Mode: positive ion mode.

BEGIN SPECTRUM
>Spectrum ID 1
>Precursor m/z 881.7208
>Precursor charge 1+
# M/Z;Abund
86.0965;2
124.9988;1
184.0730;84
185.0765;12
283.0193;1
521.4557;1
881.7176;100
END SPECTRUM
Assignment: Likely the lipid PC O-44:4 (C52H98NO7P, [M+H]+). The selected precursor is its M+1 isotope peak. Confidence 0.86.

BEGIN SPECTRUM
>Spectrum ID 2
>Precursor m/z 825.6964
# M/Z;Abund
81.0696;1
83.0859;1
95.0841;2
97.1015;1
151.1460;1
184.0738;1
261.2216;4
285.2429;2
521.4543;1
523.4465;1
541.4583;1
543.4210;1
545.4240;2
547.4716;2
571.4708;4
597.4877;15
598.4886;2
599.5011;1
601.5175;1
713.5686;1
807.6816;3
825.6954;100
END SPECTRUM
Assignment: Tentative composition C51H94NaO6+. This spectrum alone may not be enough to confirm it.

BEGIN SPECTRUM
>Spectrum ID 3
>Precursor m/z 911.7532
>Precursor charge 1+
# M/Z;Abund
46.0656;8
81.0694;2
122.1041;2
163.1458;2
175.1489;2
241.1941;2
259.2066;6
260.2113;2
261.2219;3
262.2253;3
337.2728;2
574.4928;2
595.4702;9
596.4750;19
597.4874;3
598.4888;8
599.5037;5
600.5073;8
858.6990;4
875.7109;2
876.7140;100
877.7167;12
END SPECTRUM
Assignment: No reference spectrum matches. No confident formula. Neutral losses: H2O + NH3 to 876.7140. Low-mass fragments fit 46.0656 C2H8N+.

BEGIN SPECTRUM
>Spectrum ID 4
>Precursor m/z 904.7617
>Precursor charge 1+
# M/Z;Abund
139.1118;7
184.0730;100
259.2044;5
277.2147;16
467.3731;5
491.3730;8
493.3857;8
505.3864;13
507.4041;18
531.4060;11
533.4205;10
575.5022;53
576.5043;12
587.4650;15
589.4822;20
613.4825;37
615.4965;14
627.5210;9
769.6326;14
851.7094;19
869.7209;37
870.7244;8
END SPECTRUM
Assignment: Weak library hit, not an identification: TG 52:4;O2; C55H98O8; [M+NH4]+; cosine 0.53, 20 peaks. No confident formula. Neutral losses: H2O + NH3 to 869.7209. Low-mass fragments fit 139.1118 C9H15O+.

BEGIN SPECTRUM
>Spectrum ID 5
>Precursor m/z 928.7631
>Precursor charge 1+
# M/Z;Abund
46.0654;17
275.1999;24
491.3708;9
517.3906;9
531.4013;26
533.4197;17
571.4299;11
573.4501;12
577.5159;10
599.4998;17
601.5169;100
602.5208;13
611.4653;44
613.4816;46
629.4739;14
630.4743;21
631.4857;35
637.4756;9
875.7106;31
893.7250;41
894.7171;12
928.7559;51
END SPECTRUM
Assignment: Tentative composition C57H102NO8+.
Peaks: 275.1999 = C18H27O2+ | 491.3708 = C30H51O5+ | 533.4197 = C33H57O5+ | 573.4501 = C36H61O5+ | 601.5169 = C39H69O4+ | 611.4653 = C39H63O5+ | 613.4816 = C39H65O5+ | 875.7106 = C57H95O6+ (loss of 2 H2O + NH3) | 894.7171 = C56H96NO7+ (loss of CH6O) | 928.7559 = C57H102NO8+ (precursor)

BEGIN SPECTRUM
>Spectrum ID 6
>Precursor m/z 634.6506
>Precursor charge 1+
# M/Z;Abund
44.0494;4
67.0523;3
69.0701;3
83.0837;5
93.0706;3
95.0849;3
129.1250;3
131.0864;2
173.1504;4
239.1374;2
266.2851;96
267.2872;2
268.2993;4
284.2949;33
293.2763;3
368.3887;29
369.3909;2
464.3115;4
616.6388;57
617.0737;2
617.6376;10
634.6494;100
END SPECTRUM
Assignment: The ion is C42H84NO2+. Confidence 1.00.
Peaks: 44.0494 = C2H6N+ | 268.2993 = C18H38N+ | 284.2949 = C18H38NO+ | 368.3887 = C24H50NO+ | 616.6388 = C42H82NO+ (loss of H2O) | 634.6494 = C42H84NO2+ (precursor)

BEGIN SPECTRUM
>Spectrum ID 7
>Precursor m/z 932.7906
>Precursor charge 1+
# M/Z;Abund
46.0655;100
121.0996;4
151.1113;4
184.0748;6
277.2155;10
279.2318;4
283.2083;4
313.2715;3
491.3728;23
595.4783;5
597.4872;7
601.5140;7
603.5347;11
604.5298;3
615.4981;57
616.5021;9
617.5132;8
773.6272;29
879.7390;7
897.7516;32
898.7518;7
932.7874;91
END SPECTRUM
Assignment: Tentative composition C57H106NO8+. Confidence 0.66.
Peaks: 184.0748 = C12H10NO+ | 277.2155 = C18H29O2+ | 491.3728 = C30H51O5+ | 603.5347 = C39H71O4+ | 615.4981 = C39H67O5+ | 617.5132 = C39H69O5+ | 773.6272 = C48H85O7+ (loss of C9H21NO) | 897.7516 = C57H101O7+ (loss of H2O + NH3) | 932.7874 = C57H106NO8+ (precursor)

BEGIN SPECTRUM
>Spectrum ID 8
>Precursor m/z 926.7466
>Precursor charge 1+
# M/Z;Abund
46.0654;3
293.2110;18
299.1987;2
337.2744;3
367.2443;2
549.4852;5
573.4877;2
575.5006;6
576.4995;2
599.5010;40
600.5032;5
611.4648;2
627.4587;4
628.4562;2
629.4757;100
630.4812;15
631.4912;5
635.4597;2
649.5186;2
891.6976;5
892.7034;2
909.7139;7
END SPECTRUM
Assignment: Tentative composition C57H100NO8+.
Peaks: 293.2110 = C18H29O3+ | 549.4852 = C35H65O4+ | 575.5006 = C37H67O4+ | 599.5010 = C39H67O4+ | 629.4757 = C39H65O6+ | 631.4912 = C39H67O6+ | 909.7139 = C57H97O8+ (loss of NH3)

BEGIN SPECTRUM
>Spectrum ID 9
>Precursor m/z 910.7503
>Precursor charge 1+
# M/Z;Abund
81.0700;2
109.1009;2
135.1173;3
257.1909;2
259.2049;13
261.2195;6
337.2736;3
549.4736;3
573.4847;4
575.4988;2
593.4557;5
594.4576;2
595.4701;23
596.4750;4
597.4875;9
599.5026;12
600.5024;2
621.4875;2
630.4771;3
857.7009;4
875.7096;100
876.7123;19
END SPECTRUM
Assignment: Tentative composition C57H100NO7+.
Peaks: 259.2049 = C18H27O+ | 593.4557 = C39H61O4+ | 595.4701 = C39H63O4+ | 597.4875 = C39H65O4+ | 599.5026 = C39H67O4+ | 857.7009 = C57H93O5+ (loss of 2 H2O + NH3) | 875.7096 = C57H95O6+ (loss of H2O + NH3)

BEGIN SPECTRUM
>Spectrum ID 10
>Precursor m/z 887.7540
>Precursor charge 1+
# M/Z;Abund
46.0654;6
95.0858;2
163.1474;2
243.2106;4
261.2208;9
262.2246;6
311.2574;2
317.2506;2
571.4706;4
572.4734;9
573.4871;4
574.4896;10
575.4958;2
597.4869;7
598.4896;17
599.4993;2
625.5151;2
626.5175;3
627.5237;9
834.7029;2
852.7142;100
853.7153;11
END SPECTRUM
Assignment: Tentative composition C55H100NO7+. The selected precursor is its M+1 isotope peak.

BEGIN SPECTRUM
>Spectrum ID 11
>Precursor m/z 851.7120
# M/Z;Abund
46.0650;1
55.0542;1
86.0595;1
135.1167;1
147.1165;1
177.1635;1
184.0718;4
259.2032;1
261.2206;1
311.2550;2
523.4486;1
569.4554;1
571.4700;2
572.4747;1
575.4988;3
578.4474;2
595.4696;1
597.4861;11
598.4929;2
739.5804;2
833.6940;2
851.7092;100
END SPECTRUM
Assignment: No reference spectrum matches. No confident formula. Low-mass fragments fit 147.1165 C11H15+, 135.1167 C10H15+, 86.0595 C4H8NO+, 55.0542 C4H7+, 46.0650 C2H8N+.

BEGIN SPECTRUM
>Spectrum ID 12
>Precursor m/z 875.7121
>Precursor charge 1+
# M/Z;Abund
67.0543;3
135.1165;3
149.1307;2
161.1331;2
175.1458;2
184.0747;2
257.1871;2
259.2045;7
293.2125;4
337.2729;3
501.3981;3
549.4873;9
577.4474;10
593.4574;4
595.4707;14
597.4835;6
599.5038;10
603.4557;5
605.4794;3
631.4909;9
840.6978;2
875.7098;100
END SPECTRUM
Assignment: C57H95O6+; most likely C57H94O6 as [M+H]+. No structure assigned. Likely class: Glycerolipids. Confidence 0.76.
Peaks: 67.0543 = C5H7+ | 135.1165 = C10H15+ | 161.1331 = C12H17+ | 259.2045 = C18H27O+ | 337.2729 = C21H37O3+ | 549.4873 = C35H65O4+ | 577.4474 = C35H61O6+ | 593.4574 = C39H61O4+ | 595.4707 = C39H63O4+ | 599.5038 = C39H67O4+ | 631.4909 = C39H67O6+ | 840.6978 = C57H92O4+• | 875.7098 = C57H95O6+ (precursor)

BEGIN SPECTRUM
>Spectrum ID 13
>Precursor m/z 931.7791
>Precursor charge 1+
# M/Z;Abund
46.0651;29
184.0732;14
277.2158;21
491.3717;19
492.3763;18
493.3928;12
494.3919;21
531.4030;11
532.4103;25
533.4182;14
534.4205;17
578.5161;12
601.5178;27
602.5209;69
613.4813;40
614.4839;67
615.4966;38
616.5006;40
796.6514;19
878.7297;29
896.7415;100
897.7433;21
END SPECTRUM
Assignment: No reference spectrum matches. No confident formula. Neutral losses: H2O + NH3 to 896.7415. Low-mass fragments fit 46.0651 C2H8N+.

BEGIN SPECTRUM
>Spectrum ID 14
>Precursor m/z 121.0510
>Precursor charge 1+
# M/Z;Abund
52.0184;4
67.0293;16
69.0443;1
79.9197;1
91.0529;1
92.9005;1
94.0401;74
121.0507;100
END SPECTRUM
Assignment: [M+H]+ of C5H4N4, probably Purine, c1ncc2nc[nH]c2n1. Confidence 0.86.
Peaks: 52.0184 = C3H2N+ (loss of C2H3N3) | 67.0293 = C3H3N2+ (loss of C2H2N2) | 94.0401 = C4H4N3+ (loss of HCN) | 121.0507 = C5H5N4+ (precursor)
Ranked candidates for C5H4N4 [M+H]+: Purine, c1ncc2nc[nH]c2n1, p=0.86 | other, p=0.14

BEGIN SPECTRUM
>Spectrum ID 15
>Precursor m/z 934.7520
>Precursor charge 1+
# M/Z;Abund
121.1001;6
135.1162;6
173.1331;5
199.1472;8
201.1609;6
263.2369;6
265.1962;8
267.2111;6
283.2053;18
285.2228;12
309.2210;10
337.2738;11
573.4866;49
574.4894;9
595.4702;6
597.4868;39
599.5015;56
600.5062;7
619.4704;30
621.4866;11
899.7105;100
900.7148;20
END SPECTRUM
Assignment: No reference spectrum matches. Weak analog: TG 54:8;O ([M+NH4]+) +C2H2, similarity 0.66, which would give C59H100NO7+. No confident formula. Neutral losses: H2O + NH3 to 899.7105. Low-mass fragments fit 135.1162 C10H15+.

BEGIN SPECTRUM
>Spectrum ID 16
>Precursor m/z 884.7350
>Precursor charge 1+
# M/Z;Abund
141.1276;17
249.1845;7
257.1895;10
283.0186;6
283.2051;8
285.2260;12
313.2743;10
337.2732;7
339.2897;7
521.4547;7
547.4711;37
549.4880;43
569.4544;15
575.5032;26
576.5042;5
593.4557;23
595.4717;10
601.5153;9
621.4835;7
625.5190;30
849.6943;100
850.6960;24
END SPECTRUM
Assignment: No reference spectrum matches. No confident formula. Neutral losses: H2O + NH3 to 849.6943. Low-mass fragments fit 141.1276 C9H17O+.

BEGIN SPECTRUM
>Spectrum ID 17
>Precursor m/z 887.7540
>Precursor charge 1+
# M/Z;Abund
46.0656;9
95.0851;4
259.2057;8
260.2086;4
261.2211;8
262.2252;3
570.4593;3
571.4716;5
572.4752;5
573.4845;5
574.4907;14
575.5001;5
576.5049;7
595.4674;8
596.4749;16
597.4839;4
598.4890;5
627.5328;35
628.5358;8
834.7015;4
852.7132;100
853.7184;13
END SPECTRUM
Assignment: The ion is C55H100NO7+. The selected precursor is its M+1 isotope peak.

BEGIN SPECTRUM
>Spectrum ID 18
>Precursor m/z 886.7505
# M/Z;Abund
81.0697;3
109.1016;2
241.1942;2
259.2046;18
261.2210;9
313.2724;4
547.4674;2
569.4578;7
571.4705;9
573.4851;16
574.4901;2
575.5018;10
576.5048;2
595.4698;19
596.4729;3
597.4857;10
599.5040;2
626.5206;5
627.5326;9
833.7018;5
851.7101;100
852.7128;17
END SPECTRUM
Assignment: Tentative composition C55H100NO7+.
Peaks: 259.2046 = C18H27O+ | 261.2210 = C18H29O+ | 313.2724 = C19H37O3+ | 571.4705 = C37H63O4+ | 573.4851 = C37H65O4+ | 575.5018 = C37H67O4+ | 597.4857 = C39H65O4+ | 627.5326 = C41H71O4+ | 833.7018 = C55H93O5+ (loss of 2 H2O + NH3) | 851.7101 = C55H95O6+ (loss of H2O + NH3)

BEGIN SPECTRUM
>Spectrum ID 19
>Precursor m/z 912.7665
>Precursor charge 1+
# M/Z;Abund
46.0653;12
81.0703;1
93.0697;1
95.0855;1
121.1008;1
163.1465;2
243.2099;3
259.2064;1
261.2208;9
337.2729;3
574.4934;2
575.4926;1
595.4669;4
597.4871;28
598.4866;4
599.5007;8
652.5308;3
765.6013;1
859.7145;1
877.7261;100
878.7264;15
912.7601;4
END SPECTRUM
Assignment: Tentative composition C57H102NO7+. Likely class: Glycerolipids. Confidence 0.78.
Peaks: 261.2208 = C18H29O+ | 597.4871 = C39H65O4+ | 599.5007 = C39H67O4+ | 877.7261 = C57H97O6+ (loss of H2O + NH3) | 912.7601 = C57H102NO7+ (precursor)

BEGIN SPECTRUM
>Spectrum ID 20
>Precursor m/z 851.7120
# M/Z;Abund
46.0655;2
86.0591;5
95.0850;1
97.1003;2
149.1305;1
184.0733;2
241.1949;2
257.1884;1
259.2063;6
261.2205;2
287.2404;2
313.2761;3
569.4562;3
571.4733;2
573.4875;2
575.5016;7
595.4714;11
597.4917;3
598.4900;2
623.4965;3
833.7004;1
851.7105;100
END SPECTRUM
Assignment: Tentative composition C55H95O6+. Confidence 0.56.
Peaks: 95.0850 = C7H11+ | 97.1003 = C7H13+ | 184.0733 = C9H12O4+• | 241.1949 = C18H25+ | 261.2205 = C18H29O+ | 569.4562 = C37H61O4+ | 571.4733 = C37H63O4+ | 573.4875 = C37H65O4+ | 575.5016 = C37H67O4+ | 595.4714 = C39H63O4+ | 833.7004 = C55H93O5+ (loss of H2O) | 851.7105 = C55H95O6+ (precursor)

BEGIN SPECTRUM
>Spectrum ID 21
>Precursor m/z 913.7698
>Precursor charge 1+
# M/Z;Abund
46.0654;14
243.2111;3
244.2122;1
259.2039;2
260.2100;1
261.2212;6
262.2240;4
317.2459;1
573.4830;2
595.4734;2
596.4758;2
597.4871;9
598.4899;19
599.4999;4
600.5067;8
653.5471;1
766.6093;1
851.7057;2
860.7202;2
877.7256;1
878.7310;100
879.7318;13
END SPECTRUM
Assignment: Tentative composition C57H102NO7+. The selected precursor is its M+1 isotope peak.

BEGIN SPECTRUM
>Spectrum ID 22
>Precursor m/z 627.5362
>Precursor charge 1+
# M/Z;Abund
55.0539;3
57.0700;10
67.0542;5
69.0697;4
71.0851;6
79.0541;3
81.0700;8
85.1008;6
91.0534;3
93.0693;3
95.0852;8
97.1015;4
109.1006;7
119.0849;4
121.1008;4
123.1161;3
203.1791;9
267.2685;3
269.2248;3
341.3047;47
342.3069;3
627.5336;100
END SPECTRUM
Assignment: Tentative composition C41H71O4+. Confidence 0.51.
Peaks: 55.0539 = C4H7+ | 57.0700 = C4H9+ | 67.0542 = C5H7+ | 69.0697 = C5H9+ | 71.0851 = C5H11+ | 79.0541 = C6H7+ | 81.0700 = C6H9+ | 85.1008 = C6H13+ | 91.0534 = C7H7+ | 93.0693 = C7H9+ | 95.0852 = C7H11+ | 97.1015 = C7H13+ | 109.1006 = C8H13+ | 119.0849 = C9H11+ | 121.1008 = C9H13+ | 123.1161 = C9H15+ | 203.1791 = C15H23+ | 267.2685 = C18H35O+ | 341.3047 = C21H41O3+ | 627.5336 = C41H71O4+ (precursor)

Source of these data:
Organism or sample type: Homo sapiens
Acquired on: 6545 Q-TOF LC/MS
This injection: dose: 25 uL injection
Project: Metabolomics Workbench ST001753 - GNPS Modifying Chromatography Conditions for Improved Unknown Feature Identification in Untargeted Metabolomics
Tags: GNPS
